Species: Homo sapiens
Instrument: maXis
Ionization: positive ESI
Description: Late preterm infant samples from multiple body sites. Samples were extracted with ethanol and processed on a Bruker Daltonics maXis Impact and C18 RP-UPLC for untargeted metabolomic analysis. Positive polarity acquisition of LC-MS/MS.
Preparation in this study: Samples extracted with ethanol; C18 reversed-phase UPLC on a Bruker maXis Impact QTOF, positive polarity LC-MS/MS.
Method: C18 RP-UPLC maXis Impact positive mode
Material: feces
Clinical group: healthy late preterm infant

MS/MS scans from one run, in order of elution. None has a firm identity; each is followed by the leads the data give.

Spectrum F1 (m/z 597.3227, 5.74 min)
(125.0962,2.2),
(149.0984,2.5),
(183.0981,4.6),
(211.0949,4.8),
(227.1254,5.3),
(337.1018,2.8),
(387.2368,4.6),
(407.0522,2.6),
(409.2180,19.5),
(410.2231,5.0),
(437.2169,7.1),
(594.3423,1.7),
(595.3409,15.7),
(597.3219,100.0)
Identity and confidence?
Tentative composition C29H50NaO11+. Another ion of the same compound would help confirm this.

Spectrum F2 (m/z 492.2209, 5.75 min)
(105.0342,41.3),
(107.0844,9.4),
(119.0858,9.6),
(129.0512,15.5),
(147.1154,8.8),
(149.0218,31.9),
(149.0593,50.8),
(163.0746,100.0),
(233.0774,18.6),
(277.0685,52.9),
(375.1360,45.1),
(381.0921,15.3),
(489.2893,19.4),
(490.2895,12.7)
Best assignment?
Tentative composition C25H34NO9+. Another ion of the same compound would help confirm this.

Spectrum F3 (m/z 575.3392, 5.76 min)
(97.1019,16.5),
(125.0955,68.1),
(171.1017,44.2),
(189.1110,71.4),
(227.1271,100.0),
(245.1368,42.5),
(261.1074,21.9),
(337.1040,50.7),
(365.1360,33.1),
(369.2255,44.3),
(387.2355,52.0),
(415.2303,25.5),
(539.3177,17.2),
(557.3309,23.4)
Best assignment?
Tentative composition C29H51O11+.
Peak assignments: 97.1019 C7H13+ | 125.0955 C8H13O+ | 171.1017 C9H15O3+ | 189.1110 C9H17O4+ | 227.1271 C12H19O4+ | 245.1368 C12H21O5+ | 369.2255 C20H33O6+ | 387.2355 C20H35O7+ | 415.2303 C21H35O8+ | 539.3177 C29H47O9+ (loss of 2 H2O) | 557.3309 C29H49O10+ (loss of H2O)

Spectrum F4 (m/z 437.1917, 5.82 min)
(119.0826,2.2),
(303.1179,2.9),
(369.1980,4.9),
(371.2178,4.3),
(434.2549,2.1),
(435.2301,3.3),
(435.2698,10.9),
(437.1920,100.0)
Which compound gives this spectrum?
Tentative composition C24H30NaO6+. This scan alone may not settle the call.

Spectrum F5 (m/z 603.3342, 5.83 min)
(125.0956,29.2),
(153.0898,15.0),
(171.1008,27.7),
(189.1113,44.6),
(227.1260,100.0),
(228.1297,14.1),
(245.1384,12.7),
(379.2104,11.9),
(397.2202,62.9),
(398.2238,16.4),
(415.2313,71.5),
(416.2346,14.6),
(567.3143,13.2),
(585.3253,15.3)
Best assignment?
The ion is C30H51O12+. (p = 0.97).
Peak assignments: 125.0956 C8H13O+ | 153.0898 C9H13O2+ | 171.1008 C9H15O3+ | 189.1113 C9H17O4+ | 245.1384 C12H21O5+ | 379.2104 C21H31O6+ | 397.2202 C21H33O7+ | 415.2313 C21H35O8+ | 567.3143 C30H47O10+ (loss of 2 H2O) | 585.3253 C30H49O11+ (loss of H2O)

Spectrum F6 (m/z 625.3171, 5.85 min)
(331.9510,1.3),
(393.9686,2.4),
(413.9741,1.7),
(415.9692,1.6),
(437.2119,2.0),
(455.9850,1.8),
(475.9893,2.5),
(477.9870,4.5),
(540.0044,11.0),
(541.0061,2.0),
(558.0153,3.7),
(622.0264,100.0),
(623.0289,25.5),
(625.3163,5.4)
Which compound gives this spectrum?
Tentative composition C30H50NaO12+. This scan alone may not settle the call. Much of the strong signal is not assigned to this ion.

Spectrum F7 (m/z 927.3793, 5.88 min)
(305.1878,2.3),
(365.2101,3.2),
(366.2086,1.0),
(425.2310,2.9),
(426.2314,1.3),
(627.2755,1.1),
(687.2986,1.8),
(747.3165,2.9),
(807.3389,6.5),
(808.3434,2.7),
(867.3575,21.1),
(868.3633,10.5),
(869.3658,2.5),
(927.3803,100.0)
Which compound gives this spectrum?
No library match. No formula scored well. Precursor loses C2H4O2 to 867.3575, C6H12O6 to 747.3165.

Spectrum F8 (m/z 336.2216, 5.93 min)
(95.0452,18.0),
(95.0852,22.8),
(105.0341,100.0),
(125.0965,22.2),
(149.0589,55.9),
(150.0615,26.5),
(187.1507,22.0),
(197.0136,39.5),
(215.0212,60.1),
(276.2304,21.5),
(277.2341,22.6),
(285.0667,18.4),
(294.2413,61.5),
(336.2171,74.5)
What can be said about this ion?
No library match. No formula scored well. Low-mass fragments fit 125.0965 C8H13O+, 95.0852 C7H11+.

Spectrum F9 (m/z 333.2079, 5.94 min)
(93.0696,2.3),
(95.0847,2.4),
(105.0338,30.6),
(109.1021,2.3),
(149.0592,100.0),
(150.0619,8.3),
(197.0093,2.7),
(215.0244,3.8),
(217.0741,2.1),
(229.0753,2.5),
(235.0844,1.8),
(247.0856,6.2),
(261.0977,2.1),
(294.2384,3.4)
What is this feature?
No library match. Ranked ion formulas (unconfirmed): C17H33O4S+ (42% of fragment height).

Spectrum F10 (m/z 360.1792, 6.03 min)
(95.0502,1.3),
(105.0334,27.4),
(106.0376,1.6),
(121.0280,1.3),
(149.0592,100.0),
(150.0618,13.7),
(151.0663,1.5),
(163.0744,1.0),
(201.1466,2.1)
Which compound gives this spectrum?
Tentative composition C20H26NO5+. (p = 0.53).
Peak assignments: 105.0334 C7H5O+ | 149.0592 C9H9O2+

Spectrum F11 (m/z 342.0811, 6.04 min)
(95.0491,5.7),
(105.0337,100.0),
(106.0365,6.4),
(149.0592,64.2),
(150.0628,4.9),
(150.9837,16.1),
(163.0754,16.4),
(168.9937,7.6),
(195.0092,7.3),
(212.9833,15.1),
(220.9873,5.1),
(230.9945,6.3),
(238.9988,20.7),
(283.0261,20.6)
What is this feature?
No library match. Ranked ion formulas (unconfirmed): C9H23NNaO7P2+ (72% of fragment height). Low-mass fragments fit 95.0491 C6H7O+.

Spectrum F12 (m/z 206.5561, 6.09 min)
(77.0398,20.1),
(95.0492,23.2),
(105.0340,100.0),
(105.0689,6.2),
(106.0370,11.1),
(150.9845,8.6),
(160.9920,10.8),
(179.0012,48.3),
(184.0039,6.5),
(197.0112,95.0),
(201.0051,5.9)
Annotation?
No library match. No formula scored well.

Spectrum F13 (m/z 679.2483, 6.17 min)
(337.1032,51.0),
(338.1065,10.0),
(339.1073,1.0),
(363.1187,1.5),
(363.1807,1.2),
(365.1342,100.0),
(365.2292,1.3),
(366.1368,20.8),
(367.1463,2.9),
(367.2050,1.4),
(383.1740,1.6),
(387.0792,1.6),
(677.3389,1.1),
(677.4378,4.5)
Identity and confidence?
Tentative composition C38H40NaO10+. Another ion of the same compound would help confirm this. (p = 0.63).
Peak assignments: 337.1032 C18H18NaO5+ | 365.1342 C20H22NaO5+

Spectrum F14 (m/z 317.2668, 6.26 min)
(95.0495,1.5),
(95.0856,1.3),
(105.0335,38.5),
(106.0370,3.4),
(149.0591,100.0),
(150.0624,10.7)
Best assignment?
Likely formula C18H36O4 ([M+H]+, ion C18H37O4+).

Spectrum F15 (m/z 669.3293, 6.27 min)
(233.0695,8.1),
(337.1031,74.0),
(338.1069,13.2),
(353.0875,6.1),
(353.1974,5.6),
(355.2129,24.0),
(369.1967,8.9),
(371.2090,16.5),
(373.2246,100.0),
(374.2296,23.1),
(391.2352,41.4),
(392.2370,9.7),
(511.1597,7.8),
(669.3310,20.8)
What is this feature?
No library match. Ranked ion formulas (unconfirmed): C41H46N2NaO5+ (100% of fragment height).
